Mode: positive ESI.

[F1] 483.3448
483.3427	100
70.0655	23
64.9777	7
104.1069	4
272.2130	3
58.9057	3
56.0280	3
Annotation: By mass alone: 104.1069 C5H14NO+, 70.0655 C4H8N+. Retention time: 430 s.

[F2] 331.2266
331.2272	100	C21H31O3+ (precursor)
271.2056	65	C19H27O+
253.1961	42	C19H25+
215.1438	39	C15H19O+
189.1272	17	C13H17O+
197.1337	14
163.1123	13	C11H15O+
123.1168	13	C9H15+
175.1126	12	C12H15O+
109.1016	11	C8H13+
195.9712	11
243.2110	9	C18H27+
90.9772	8
Annotation: Likely formula C21H30O3 ([M+H]+, ion C21H31O3+). Likely class: Prenol lipids. (p = 0.71). Retention time: 432 s.
Ranked candidates for C21H30O3 [M+H]+: C=CC1(C)CCC2=C(C1)C(=O)CC1C(C)(C(=O)OC)CCCC21C 0.25 | C=C1CC23CCC4C(C)(C(=O)OC)CCCC4(C)C2CC1C(=O)C3 0.19 | C=CC1(C)CCC2=C(CCC3C(C)(C(=O)OC)CCCC23C)C1=O 0.07 | 15-Oxo-kaur-16-en-19-oic acid methyl ester, C=C1C(=O)C23CCC4C(C)(C(=O)OC)CCCC4(C)C2CCC1C3 0.04 | not listed 0.45

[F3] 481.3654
481.3662	100	C30H50NaO3+ (precursor)
191.1045	44	C10H16NaO2+
329.2449	20	C20H34NaO2+
313.2520	8	C22H33O+
168.1773	2
384.2200	2
91.9125	2
142.9690	2
52.0468	2
Annotation: Likely formula C30H50O3 ([M+Na]+, ion C30H50NaO3+). (p = 0.70). Retention time: 433 s.

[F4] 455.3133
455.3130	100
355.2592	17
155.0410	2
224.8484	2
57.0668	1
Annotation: Ion formula probably C27H44NaO4+. This scan alone may not settle the call. Retention time: 436 s.

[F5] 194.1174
194.1176	100	C11H16NO2+ (precursor)
135.0441	57	C8H7O2+
58.0656	20	C3H8N+
111.9684	18
71.9521	10
112.9668	9
129.9792	8
148.9771	6
112.9785	4
130.9776	4
130.9665	3
70.9421	3
107.0492	3	C7H7O+
130.9890	3
111.9844	3
71.9405	3
136.0477	1
135.1170	1
95.0498	1
82.8759	1
70.9582	1
60.0205	1
66.0666	1
Annotation: Likely formula C11H16NO2 ([M]+, ion C11H16NO2+). (p = 0.75). Retention time: 441 s.
Ranked candidates for C11H16NO2 [M]+: (4-carboxyphenyl)methyl-trimethylazanium, C[N+](C)(C)Cc1ccc(C(=O)O)cc1 0.53 | not listed 0.47

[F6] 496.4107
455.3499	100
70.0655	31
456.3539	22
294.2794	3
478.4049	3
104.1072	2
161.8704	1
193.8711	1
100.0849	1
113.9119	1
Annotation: Ion formula probably C28H54N3O4+. This scan alone may not settle the call. Some main peaks are unassigned, so the spectrum may be mixed. Retention time: 442 s.

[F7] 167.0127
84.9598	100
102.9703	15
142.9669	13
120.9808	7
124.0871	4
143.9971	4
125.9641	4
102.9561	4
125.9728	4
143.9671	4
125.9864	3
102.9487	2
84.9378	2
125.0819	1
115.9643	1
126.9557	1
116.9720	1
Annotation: Reads as inorganic or metal-containing ion. (p = 0.80). Retention time: 443 s.

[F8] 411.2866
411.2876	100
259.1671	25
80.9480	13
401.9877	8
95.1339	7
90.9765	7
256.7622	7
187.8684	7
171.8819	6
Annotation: Ion formula probably C25H40NaO3+. This scan alone may not settle the call. Retention time: 443 s.

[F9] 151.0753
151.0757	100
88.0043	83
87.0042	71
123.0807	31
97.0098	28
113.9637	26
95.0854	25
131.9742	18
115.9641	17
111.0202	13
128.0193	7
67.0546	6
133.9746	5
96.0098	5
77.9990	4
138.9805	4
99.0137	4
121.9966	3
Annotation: Ion formula C9H11O2+; adduct and structure open. This scan alone may not settle the call. Some main peaks are unassigned, so the spectrum may be mixed. Retention time: 444 s.

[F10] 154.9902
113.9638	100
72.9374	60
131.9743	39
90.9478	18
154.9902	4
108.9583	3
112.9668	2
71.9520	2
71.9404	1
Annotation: Reads as inorganic or metal-containing ion. (p = 0.80). Retention time: 447 s.

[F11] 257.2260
257.2259	100	C19H29+ (precursor)
187.1482	41	C14H19+
175.1487	31	C13H19+
109.1012	19	C8H13+
161.1332	13	C12H17+
80.9480	13
140.0690	11
145.1004	10	C11H13+
201.1638	10	C15H21+
123.1168	8	C9H15+
217.0429	8
193.1971	8
58.0657	8
230.7925	8
52.0175	7
81.0801	7
65.9583	6
Annotation: Ion formula C19H29+; adduct and structure open. This scan alone may not settle the call. (p = 0.98). Retention time: 450 s.
Ranked candidates: CC12CCCC=C1CCC1C2CCC2(C)C(O)CCC12 as [M+H-H2O]+ 0.06 | Androstane-3,17-diol, CC12CCC3C(CCC4CC(O)CCC43C)C1CCC2O as [M+H-2H2O]+ 0.04 | not listed 0.90

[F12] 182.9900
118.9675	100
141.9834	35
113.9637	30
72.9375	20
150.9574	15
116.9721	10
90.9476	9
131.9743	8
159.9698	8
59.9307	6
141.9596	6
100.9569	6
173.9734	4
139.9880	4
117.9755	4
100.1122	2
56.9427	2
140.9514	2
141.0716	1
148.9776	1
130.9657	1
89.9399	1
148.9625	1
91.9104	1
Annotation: Reads as inorganic or metal-containing ion. (p = 0.80). Retention time: 451 s.

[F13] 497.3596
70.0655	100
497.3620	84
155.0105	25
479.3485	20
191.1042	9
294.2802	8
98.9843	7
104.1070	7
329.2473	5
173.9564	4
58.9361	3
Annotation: Mass differences fit H2O to 479.3485. By mass alone: 104.1070 C5H14NO+, 70.0655 C4H8N+. Retention time: 452 s.

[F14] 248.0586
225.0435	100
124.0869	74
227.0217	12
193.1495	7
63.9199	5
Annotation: Reads as siloxane background ion. (p = 0.95). Retention time: 455 s.

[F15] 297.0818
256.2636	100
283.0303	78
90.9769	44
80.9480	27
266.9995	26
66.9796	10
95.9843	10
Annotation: Reads as metal adduct ion. This scan alone may not settle the call. (p = 0.75). Retention time: 455 s.

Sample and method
Organism: Rattus norvegicus
Acquired on: Q Exactive
Preparation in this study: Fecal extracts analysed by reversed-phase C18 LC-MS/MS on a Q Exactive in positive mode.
Treatment: control diet
Material: feces
Setting: chronic disruption of rhythms
Study: ONR Primary - Rat - fecal
